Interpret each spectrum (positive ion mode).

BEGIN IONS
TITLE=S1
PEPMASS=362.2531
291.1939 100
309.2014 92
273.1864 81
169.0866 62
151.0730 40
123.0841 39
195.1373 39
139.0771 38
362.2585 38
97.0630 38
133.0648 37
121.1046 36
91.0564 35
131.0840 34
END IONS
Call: Ion C18H36NO6+, likely [M+NH4]+ of C18H32O6; structure open. RT = 16.7 min

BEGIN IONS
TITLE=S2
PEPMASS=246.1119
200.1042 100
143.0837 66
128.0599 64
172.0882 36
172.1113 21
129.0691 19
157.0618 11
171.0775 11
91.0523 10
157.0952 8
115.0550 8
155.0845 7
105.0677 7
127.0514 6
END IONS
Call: Neutral losses: C2H2O3 to 172.1113. Small ions: 115.0550 C9H7+. No formula scored well. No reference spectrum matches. RT = 16.7 min

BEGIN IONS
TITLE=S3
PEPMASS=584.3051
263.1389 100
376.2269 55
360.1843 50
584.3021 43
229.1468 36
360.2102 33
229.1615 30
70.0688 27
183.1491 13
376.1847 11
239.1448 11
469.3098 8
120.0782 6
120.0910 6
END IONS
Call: Ion C30H42N5O7+, likely [M+H]+ of C30H41N5O7; structure open. Class: Polypeptides. A better scan would help confirm this. RT = 16.8 min.
Peak assignments: 584.3021 C30H42N5O7+ precursor | 469.3098 C28H41N2O4+ | 376.2269 C25H30NO2+ | 360.2102 C25H28O2+• | 263.1389 C14H19N2O3+ | 239.1448 C17H19O+ | 229.1468 C15H19NO+• | 183.1491 C10H19N2O+

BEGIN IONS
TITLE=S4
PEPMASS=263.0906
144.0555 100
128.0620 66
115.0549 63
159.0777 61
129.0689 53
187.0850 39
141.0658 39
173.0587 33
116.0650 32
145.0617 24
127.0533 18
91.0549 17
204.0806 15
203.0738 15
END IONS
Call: Small ions: 115.0549 C9H7+, 91.0549 C7H7+. Commonly read as 91.0549 (benzyl or tropylium), though other structures fit. No formula scored well. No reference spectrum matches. RT = 16.8 min

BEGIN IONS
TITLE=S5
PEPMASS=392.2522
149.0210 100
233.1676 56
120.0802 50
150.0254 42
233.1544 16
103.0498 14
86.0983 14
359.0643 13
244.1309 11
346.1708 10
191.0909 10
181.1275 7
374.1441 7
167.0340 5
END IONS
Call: Ion C21H34N3O4+, likely [M+H]+ of C21H33N3O4; structure open. Class: Polypeptides. A better scan would help confirm this. RT = 16.8 min.
Candidates for C21H33N3O4 [M+H]+, with the chance of each: Phe-Leu-Ile, CCC(C)C(NC(=O)C(CC(C)C)NC(=O)C(N)Cc1ccccc1)C(=O)O: 4% | Phe-Ile-Leu, CCC(C)C(NC(=O)C(N)Cc1ccccc1)C(=O)NC(CC(C)C)C(=O)O: 4% | Ile-Phe-Ile, CCC(C)C(N)C(=O)NC(Cc1ccccc1)C(=O)NC(C(=O)O)C(C)CC: 3% | Leu-Phe-Leu, CC(C)CC(N)C(=O)NC(Cc1ccccc1)C(=O)NC(CC(C)C)C(=O)O: 3% | something else: 86%
Peak assignments: 244.1309 C10H18N3O4+ | 233.1544 C15H21O2+ | 167.0340 C8H7O4+ | 120.0802 C8H10N+ | 103.0498 C3H7N2O2+

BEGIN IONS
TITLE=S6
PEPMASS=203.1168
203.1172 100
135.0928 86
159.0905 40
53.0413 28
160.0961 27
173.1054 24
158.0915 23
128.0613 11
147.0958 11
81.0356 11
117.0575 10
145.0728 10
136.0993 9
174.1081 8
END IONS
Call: Tentative composition C12H15N2O+. The call may need more than this one scan. RT = 16.8 min

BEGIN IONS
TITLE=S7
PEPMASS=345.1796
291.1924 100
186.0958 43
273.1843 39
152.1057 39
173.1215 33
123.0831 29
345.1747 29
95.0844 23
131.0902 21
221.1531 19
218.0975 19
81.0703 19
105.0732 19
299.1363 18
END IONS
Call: Tentative composition C19H25N2O4+. RT = 16.8 min

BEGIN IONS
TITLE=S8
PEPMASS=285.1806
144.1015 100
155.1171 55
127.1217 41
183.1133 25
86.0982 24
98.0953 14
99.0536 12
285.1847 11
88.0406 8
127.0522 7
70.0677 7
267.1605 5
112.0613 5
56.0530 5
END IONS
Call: Tentative composition C14H25N2O4+. The call may need more than this one scan. RT = 16.9 min.
Peak assignments: 183.1133 C9H15N2O2+ | 155.1171 C8H15N2O+ | 144.1015 C7H14NO2+

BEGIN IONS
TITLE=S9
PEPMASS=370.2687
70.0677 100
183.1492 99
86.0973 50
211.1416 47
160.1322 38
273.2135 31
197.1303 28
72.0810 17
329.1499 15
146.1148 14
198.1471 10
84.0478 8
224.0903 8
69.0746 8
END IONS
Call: Tentative composition C19H36N3O4+. A better scan would help confirm this. RT = 16.9 min

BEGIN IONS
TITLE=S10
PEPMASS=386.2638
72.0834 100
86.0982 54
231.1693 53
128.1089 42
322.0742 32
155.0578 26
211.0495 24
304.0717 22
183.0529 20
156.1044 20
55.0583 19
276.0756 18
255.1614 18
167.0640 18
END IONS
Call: The ion is C19H36N3O5+. Another ion of the same compound would help confirm this. Much of the strong signal is not assigned to this ion. RT = 16.9 min

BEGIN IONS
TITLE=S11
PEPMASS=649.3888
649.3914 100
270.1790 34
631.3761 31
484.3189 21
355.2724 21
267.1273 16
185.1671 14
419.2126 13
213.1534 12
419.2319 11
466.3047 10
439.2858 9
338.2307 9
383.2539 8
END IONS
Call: Tentative composition C32H53N6O8+. A better scan would help confirm this. RT = 16.9 min.
Peak assignments: 649.3914 C32H53N6O8+ precursor | 484.3189 C28H42N3O4+ | 419.2319 C21H31N4O5+ | 419.2126 C17H31N4O8+ | 270.1790 C8H24N5O5+ | 267.1273 C17H17NO2+•

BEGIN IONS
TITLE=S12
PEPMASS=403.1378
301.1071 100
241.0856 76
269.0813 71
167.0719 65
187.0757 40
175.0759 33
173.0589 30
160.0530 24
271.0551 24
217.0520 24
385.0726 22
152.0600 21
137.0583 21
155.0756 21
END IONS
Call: Tentative composition C21H23O8+. RT = 17.0 min.
Peak assignments: 301.1071 C17H17O5+ | 269.0813 C16H13O4+ | 241.0856 C15H13O3+ | 187.0757 C12H11O2+ | 175.0759 C11H11O2+ | 173.0589 C11H9O2+ | 160.0530 C10H8O2+•

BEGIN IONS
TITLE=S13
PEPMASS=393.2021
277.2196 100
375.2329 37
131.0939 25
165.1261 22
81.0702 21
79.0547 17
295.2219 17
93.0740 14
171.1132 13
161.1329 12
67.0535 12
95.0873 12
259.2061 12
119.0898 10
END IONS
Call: Small ions: 161.1329 C12H17+, 81.0702 C6H9+, 79.0547 C6H7+. No formula scored well. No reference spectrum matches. RT = 17.0 min

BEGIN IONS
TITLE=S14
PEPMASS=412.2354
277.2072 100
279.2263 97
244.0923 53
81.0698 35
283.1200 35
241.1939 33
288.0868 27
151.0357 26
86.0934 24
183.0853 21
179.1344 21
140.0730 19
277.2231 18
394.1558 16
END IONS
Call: Small ions: 81.0698 C6H9+. No formula scored well. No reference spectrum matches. RT = 17.0 min

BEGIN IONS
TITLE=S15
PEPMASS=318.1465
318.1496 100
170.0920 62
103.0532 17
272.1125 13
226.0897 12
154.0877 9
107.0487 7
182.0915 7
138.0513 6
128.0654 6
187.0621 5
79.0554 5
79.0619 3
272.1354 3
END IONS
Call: Small ions: 170.0920 C7H12N3O2+, 79.0554 C6H7+. Formula candidates: C13H24N3O4S+ (score 0.08, explains 69%). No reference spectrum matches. RT = 17.0 min

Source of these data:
Source given for the study: vinegar
Acquired on: Agilent 5977B,  TripleTOF5600
Run details: material: commercial vinegar
Title: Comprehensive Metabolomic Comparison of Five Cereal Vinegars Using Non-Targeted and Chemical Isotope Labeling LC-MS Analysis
